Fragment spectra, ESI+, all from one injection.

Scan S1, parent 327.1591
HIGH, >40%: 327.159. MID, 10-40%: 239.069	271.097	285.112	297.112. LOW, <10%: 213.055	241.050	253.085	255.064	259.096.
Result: C20H23O4+; most likely C20H22O4 as [M+H]+. No structure assigned. Eluted at 704 s.

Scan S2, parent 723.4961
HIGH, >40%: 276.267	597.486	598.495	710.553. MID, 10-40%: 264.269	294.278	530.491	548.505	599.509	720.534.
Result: Composition C41H72O8P+; not identified further. A better scan would help confirm this. Some main peaks are unassigned, so the spectrum may be mixed. Eluted at 704 s.

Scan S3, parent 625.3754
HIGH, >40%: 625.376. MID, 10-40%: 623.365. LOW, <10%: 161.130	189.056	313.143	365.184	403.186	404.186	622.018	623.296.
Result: No confident formula. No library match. Eluted at 705 s.

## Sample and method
Organism or sample type: Citrus sinensis
Acquired on: maXis 4G
Study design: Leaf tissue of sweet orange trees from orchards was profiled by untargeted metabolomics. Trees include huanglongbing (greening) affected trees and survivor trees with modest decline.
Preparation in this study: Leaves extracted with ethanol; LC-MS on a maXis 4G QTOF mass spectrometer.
Material: leaf
Extract: ethanol
Method: maXis 4G LC-MS
Title: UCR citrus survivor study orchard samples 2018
